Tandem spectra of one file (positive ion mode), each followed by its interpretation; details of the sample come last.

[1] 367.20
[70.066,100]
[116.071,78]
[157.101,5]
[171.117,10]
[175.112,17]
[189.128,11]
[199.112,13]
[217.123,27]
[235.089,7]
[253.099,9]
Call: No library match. No formula scored well. By mass alone: 171.117 C13H15+, 116.071 C5H10NO2+, 70.066 C4H8N+. Often a marker: 70.066 (proline immonium); isomers are possible. Observed at 27.8 min.

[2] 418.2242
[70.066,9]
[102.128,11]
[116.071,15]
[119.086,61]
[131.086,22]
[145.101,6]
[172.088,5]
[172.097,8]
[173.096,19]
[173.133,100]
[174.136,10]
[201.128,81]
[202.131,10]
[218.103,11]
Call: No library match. No formula scored well. By mass alone: 145.101 C11H13+, 131.086 C10H11+, 119.086 C9H11+, 116.071 C5H10NO2+, 102.128 C6H16N+, 70.066 C4H8N+. Observed at 27.6 min.

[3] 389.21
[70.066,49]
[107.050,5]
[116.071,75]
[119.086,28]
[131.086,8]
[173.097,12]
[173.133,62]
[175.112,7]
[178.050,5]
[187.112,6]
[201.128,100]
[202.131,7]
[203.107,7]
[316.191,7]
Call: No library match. No formula scored well. By mass alone: 131.086 C10H11+, 119.086 C9H11+, 116.071 C5H10NO2+, 70.066 C4H8N+. Often a marker: 70.066 (proline immonium); isomers are possible. Observed at 27.4 min.

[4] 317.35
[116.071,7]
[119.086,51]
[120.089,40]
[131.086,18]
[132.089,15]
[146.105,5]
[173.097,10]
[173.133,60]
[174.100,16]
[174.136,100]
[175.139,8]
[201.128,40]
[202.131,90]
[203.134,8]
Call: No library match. No formula scored well. By mass alone: 116.071 C5H10NO2+. Observed at 27.3 min.

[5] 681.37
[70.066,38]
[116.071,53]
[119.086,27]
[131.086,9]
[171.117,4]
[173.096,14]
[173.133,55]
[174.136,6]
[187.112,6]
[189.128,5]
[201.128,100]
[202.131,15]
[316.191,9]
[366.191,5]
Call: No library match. No formula scored well. By mass alone: 131.086 C10H11+, 119.086 C9H11+, 116.071 C5H10NO2+, 70.066 C4H8N+. Often a marker: 70.066 (proline immonium); isomers are possible. Observed at 27.9 min.

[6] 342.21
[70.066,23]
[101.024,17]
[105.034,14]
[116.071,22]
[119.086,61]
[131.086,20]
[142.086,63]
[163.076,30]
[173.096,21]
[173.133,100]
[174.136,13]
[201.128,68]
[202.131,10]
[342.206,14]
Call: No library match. No formula scored well. By mass alone: 131.086 C10H11+, 119.086 C9H11+, 116.071 C5H10NO2+, 101.024 C4H5O3+, 70.066 C4H8N+. Often a marker: 70.066 (proline immonium); isomers are possible. Observed at 27.6 min.

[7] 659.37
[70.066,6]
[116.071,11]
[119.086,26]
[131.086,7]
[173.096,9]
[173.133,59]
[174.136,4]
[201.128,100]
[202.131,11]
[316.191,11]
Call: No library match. No formula scored well. By mass alone: 131.086 C10H11+, 119.086 C9H11+, 116.071 C5H10NO2+, 70.066 C4H8N+. Observed at 27.7 min.

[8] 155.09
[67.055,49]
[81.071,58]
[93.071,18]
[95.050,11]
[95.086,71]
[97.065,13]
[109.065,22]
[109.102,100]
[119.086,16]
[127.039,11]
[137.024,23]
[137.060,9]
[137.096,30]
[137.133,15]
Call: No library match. No formula scored well. By mass alone: 109.102 C8H13+, 95.086 C7H11+, 93.071 C7H9+, 81.071 C6H9+, 67.055 C5H7+. Observed at 27.4 min.

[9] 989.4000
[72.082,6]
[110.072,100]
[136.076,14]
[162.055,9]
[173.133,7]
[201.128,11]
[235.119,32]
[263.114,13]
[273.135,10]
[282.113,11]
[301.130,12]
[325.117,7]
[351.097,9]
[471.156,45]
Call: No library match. No formula scored well. By mass alone: 136.076 C8H10NO+, 110.072 C5H8N3+, 72.082 C4H10N+. Often a marker: 110.072 (histidine immonium); isomers are possible. Observed at 27.7 min.

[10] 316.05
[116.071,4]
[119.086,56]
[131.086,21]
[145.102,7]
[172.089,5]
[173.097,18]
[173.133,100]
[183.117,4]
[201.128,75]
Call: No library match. No formula scored well. By mass alone: 131.086 C10H11+, 119.086 C9H11+. Observed at 27.3 min.

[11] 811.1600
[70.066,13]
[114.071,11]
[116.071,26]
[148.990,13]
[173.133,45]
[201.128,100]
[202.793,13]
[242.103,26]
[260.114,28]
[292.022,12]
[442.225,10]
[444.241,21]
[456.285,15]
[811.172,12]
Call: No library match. No formula scored well. By mass alone: 116.071 C5H10NO2+, 70.066 C4H8N+. Observed at 27.3 min.

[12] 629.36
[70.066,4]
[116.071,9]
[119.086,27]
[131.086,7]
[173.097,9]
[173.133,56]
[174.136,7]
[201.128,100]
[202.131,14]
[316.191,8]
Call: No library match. No formula scored well. By mass alone: 131.086 C10H11+, 119.086 C9H11+, 116.071 C5H10NO2+. Observed at 28.0 min.

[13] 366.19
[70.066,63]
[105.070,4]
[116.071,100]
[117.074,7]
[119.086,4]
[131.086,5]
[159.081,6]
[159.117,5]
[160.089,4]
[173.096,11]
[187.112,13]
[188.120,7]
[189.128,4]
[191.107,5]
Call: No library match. No formula scored well. By mass alone: 159.117 C12H15+, 131.086 C10H11+, 116.071 C5H10NO2+, 70.066 C4H8N+. Often a marker: 70.066 (proline immonium); isomers are possible. Observed at 27.6 min.

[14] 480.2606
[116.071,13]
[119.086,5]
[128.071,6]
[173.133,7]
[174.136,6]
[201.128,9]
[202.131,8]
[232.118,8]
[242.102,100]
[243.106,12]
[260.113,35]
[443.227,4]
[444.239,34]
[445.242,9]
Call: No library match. No formula scored well. By mass alone: 116.071 C5H10NO2+. Observed at 27.5 min.

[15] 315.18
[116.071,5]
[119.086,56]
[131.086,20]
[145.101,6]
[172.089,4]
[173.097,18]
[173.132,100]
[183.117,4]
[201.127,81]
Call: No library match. No formula scored well. By mass alone: 119.086 C9H11+. Observed at 28.0 min.

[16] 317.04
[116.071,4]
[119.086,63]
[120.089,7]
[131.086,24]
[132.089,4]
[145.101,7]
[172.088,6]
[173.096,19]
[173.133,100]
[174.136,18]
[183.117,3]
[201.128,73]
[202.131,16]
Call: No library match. No formula scored well. Observed at 27.7 min.

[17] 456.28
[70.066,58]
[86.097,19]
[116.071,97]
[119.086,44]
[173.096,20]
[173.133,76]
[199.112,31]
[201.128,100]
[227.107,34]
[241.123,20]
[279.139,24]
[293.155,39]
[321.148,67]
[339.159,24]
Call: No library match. No formula scored well. By mass alone: 119.086 C9H11+, 116.071 C5H10NO2+, 86.097 C5H12N+, 70.066 C4H8N+. Often a marker: 86.097 (leucine or isoleucine immonium), 70.066 (proline immonium); isomers are possible. Observed at 27.3 min.

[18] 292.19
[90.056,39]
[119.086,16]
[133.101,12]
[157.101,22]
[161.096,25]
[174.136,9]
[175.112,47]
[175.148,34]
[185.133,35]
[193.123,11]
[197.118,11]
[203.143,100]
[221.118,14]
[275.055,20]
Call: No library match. No formula scored well. By mass alone: 157.101 C12H13+, 133.101 C10H13+, 119.086 C9H11+, 90.056 C3H8NO2+. Observed at 27.2 min.

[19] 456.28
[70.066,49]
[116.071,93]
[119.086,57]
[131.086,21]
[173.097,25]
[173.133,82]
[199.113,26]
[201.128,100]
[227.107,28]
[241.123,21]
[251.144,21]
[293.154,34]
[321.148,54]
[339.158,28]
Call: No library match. No formula scored well. By mass alone: 131.086 C10H11+, 119.086 C9H11+, 116.071 C5H10NO2+, 70.066 C4H8N+. Often a marker: 70.066 (proline immonium); isomers are possible. Observed at 28.0 min.

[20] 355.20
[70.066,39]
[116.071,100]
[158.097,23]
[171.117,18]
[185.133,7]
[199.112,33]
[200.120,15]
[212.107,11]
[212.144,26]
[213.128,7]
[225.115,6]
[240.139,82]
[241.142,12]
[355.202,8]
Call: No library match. No formula scored well. By mass alone: 171.117 C13H15+, 158.097 C11H12N+, 116.071 C5H10NO2+, 70.066 C4H8N+. Often a marker: 70.066 (proline immonium); isomers are possible. Observed at 27.8 min.

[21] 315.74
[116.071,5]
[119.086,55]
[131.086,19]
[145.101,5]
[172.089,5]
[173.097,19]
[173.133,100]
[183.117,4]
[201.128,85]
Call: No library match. No formula scored well. Observed at 27.3 min.

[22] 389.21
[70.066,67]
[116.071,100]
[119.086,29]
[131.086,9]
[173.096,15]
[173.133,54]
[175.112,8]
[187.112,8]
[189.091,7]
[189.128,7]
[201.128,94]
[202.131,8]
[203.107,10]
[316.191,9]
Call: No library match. No formula scored well. By mass alone: 131.086 C10H11+, 119.086 C9H11+, 116.071 C5H10NO2+, 70.066 C4H8N+. Often a marker: 70.066 (proline immonium); isomers are possible. Observed at 27.8 min.

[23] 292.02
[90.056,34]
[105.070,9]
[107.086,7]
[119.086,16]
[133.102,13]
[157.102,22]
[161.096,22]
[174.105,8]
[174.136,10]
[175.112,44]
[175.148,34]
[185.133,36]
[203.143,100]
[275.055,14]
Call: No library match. No formula scored well. By mass alone: 90.056 C3H8NO2+. Observed at 27.4 min.

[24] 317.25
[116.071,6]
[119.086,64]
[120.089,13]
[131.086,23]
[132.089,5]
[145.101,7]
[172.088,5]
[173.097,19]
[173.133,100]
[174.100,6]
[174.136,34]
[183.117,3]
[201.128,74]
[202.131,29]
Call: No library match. No formula scored well. By mass alone: 116.071 C5H10NO2+. Observed at 27.5 min.

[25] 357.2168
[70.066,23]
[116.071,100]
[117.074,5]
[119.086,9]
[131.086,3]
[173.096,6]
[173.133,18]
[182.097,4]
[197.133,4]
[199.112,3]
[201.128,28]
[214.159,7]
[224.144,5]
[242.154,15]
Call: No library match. No formula scored well. By mass alone: 119.086 C9H11+, 116.071 C5H10NO2+, 70.066 C4H8N+. Often a marker: 70.066 (proline immonium); isomers are possible. Observed at 27.5 min.

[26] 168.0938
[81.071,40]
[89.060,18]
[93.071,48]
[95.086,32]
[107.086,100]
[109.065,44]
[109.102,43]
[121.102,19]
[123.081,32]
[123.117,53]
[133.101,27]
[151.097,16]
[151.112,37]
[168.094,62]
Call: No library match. No formula scored well. Observed at 27.9 min.

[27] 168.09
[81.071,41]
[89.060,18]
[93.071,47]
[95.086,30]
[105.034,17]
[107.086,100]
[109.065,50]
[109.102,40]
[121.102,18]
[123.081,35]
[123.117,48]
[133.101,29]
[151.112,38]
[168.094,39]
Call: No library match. No formula scored well. By mass alone: 133.101 C10H13+, 123.081 C8H11O+, 109.065 C7H9O+, 107.086 C8H11+, 95.086 C7H11+, 93.071 C7H9+. Observed at 27.4 min.

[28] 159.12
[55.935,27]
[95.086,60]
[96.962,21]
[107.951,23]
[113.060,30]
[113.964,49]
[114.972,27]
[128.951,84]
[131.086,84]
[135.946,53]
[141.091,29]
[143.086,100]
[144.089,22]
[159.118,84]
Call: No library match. No formula scored well. Observed at 27.8 min.

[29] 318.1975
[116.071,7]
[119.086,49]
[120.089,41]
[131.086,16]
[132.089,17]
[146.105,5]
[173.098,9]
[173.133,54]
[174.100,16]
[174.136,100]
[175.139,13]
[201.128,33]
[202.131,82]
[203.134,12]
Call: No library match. No formula scored well. By mass alone: 131.086 C10H11+, 119.086 C9H11+, 116.071 C5H10NO2+. Observed at 27.4 min.

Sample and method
Sample origin: Aspergillus aculeatus
Acquired on: Q Exactive
Project: FAC-MS A terreus
Repository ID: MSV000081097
